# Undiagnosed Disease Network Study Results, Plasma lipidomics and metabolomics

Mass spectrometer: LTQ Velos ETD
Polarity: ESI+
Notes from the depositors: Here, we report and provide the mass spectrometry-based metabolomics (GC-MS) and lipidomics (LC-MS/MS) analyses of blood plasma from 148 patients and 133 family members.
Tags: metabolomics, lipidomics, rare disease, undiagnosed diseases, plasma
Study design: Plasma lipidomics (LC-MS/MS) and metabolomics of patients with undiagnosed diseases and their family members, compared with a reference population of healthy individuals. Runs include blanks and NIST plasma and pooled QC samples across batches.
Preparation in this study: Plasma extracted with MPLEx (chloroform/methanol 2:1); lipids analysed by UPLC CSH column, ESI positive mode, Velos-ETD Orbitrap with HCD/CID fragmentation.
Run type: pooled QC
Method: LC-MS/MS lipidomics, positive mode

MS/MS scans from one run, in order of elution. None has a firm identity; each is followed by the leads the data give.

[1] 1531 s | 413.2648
• 171.0322 → 4
• 189.0621 → 5
• 301.1405 → 100 C16H22NaO4+ (C8H16 lost)
• 313.1457 → 15
• 325.1717 → 5
• 353.3001 → 8
• 394.2950 → 6
• 395.2827 → 17
ID: Tentative composition C24H38NaO4+. (p = 0.66)

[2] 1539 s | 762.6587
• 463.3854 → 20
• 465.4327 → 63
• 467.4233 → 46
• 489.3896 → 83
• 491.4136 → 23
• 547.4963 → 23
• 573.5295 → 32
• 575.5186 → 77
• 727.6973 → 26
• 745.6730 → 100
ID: Tentative composition C47H88NO6+.

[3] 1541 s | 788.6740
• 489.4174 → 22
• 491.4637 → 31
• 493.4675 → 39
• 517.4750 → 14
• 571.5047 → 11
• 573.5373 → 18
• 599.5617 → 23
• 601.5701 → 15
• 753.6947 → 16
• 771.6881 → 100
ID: Tentative composition C49H90NO6+. This scan alone may not settle the call.

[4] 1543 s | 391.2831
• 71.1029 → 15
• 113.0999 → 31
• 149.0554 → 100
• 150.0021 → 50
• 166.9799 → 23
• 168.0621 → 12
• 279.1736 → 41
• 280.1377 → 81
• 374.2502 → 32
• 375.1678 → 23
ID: Ion formula C24H39O4+; adduct and structure open. This scan alone may not settle the call. Some main peaks are unassigned, so the spectrum may be mixed.

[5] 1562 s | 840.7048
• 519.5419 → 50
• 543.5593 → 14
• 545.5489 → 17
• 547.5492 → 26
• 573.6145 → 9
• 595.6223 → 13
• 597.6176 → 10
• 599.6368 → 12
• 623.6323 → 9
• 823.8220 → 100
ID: Tentative composition C53H94NO6+.

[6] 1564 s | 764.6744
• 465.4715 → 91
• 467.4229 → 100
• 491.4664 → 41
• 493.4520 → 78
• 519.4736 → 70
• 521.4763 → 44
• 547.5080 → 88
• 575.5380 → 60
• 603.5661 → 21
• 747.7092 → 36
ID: Ion formula C47H90NO6+; adduct and structure open. This scan alone may not settle the call.

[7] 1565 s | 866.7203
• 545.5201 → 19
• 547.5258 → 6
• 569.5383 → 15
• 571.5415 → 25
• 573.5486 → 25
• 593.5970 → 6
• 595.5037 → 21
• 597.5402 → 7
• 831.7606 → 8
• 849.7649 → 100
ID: Tentative composition C55H96NO6+. This scan alone may not settle the call.

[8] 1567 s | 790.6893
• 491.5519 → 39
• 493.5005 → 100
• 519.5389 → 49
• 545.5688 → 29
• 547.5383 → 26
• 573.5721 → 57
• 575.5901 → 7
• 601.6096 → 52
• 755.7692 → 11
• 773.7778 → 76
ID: Tentative composition C49H92NO6+. This scan alone may not settle the call.

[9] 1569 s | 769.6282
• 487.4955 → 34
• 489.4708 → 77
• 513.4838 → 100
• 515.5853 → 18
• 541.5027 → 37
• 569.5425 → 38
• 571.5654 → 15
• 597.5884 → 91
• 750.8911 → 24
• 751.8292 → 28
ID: Ion formula C47H86NaO6+; adduct and structure open. This scan alone may not settle the call.

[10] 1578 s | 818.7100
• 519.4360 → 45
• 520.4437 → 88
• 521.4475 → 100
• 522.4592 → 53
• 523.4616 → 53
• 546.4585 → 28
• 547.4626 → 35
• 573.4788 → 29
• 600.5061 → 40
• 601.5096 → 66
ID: Tentative composition C51H94NO6+. What was isolated is the M+2 isotope of that ion.

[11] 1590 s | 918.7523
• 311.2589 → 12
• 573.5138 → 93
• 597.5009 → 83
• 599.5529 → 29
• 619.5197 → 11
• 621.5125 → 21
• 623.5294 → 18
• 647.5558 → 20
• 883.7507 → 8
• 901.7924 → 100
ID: Ion formula C59H100NO6+; adduct and structure open. This scan alone may not settle the call.

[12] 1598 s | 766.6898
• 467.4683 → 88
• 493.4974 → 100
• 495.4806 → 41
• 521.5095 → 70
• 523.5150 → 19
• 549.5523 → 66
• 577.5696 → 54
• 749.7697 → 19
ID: Tentative composition C47H92NO6+.

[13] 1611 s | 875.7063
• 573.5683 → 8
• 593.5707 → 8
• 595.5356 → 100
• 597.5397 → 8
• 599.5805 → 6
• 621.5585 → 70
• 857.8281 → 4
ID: Ion formula C55H96NaO6+; adduct and structure open. This scan alone may not settle the call.

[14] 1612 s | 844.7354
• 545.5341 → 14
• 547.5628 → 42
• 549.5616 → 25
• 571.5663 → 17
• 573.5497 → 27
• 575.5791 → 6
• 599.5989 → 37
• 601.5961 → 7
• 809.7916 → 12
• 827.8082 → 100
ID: Tentative composition C53H98NO6+.

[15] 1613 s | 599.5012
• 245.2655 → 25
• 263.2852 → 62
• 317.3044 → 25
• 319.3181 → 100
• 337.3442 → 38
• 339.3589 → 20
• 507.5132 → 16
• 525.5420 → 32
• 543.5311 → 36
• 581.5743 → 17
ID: Tentative composition C39H67O4+. Some main peaks are unassigned, so the spectrum may be mixed.

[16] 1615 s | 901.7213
• 263.2368 → 3 C18H31O+
• 597.4874 → 3 C39H65O4+
• 599.5032 → 22 C39H67O4+
• 600.5070 → 7
• 601.5181 → 3
• 619.4699 → 4
• 621.4847 → 33
• 622.4885 → 10
• 623.5003 → 4
• 901.7245 → 100 precursor
ID: Tentative composition C57H98NaO6+.

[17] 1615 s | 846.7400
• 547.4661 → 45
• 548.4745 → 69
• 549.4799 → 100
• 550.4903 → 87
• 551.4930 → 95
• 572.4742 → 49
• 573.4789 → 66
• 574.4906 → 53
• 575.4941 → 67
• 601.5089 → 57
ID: Ion formula C53H98NO6+; adduct and structure open. What was isolated is the M+2 isotope of that ion.

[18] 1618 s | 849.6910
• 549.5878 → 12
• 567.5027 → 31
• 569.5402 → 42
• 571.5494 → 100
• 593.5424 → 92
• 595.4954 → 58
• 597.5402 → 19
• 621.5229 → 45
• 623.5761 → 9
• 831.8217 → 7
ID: Ion formula C53H94NaO6+; adduct and structure open. This scan alone may not settle the call.

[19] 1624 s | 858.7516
• 559.6422 → 10
• 561.5830 → 64
• 563.5479 → 7
• 573.5455 → 14 C35H73O5+
• 587.5793 → 16
• 599.5615 → 44 C37H75O5+
• 601.5724 → 5 C37H77O5+
• 823.8228 → 9
• 841.8079 → 100
ID: Tentative composition C54H100NO6+. (p = 0.85)

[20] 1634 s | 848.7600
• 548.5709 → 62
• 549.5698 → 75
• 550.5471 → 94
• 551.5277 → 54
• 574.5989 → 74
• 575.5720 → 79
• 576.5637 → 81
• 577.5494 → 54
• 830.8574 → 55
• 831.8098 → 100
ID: Tentative composition C53H100NO6+. What was isolated is the M+2 isotope of that ion.

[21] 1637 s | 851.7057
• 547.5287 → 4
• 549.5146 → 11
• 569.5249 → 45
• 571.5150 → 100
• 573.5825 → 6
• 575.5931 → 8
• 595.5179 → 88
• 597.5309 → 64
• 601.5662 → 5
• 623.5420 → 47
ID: Ion formula C53H96NaO6+; adduct and structure open. This scan alone may not settle the call.

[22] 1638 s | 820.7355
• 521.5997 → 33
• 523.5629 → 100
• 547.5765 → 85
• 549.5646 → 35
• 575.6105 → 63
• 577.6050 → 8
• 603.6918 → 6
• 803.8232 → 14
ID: Tentative composition C51H98NO6+.

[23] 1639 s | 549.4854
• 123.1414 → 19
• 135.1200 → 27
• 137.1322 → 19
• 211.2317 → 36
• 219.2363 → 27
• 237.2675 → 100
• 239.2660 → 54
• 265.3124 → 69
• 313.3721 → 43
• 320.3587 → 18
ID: Ion formula C35H65O4+; adduct and structure open. This scan alone may not settle the call.

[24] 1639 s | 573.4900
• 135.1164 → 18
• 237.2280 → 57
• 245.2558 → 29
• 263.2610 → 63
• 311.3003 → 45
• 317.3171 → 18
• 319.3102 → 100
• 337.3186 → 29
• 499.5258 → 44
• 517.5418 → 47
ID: Tentative composition C34H69O4S+. This scan alone may not settle the call. Some main peaks are unassigned, so the spectrum may be mixed.

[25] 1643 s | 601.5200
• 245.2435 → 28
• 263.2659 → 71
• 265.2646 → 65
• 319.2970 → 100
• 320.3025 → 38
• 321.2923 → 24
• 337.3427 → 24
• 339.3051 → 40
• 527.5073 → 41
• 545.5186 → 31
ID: Tentative composition C39H69O4+. This scan alone may not settle the call.

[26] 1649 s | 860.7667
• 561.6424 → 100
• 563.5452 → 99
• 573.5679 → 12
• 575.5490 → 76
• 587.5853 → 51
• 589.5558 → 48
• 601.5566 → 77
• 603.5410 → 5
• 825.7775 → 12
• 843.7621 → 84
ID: Tentative composition C54H102NO6+.

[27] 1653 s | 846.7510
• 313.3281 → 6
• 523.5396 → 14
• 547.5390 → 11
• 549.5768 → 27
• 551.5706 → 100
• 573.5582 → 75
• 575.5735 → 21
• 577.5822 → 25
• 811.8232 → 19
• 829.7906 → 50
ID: Ion formula C53H100NO6+; adduct and structure open. This scan alone may not settle the call. Some main peaks are unassigned, so the spectrum may be mixed.

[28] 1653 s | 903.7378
• 571.4963 → 12
• 597.5507 → 36
• 599.5613 → 24 C37H75O5+
• 619.5192 → 25
• 621.5808 → 100
• 623.5514 → 80
• 625.5651 → 66
• 647.5482 → 65
• 649.6361 → 13
• 885.8960 → 13
ID: Tentative composition C57H100NaO6+.

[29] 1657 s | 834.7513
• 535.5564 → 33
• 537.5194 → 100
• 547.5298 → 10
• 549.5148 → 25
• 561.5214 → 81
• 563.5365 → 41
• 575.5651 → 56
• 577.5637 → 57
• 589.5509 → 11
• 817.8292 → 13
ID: Tentative composition C52H100NO6+. This scan alone may not settle the call.

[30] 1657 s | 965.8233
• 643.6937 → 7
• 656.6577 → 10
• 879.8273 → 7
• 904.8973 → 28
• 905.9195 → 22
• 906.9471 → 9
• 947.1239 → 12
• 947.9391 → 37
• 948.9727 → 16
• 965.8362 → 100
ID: Tentative composition C61H109N2O6+. This ion alone may not settle the call.

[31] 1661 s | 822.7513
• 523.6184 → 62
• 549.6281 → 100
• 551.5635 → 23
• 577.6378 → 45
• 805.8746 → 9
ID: Tentative composition C51H100NO6+. This scan alone may not settle the call.

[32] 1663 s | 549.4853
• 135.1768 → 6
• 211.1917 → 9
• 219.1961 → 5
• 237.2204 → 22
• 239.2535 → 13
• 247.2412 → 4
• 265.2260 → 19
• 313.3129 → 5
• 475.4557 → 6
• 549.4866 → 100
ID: Ion formula C35H65O4+; adduct and structure open. This scan alone may not settle the call.

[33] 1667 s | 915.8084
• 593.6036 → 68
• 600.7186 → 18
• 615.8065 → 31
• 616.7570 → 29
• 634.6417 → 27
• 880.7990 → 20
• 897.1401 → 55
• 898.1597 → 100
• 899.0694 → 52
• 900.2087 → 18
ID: Tentative composition C57H107N2O6+. This ion alone may not settle the call.

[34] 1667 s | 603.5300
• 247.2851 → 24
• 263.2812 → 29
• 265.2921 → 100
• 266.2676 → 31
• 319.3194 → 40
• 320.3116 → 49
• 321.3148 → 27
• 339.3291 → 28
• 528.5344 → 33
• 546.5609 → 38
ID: Tentative composition C39H71O4+. This scan alone may not settle the call.
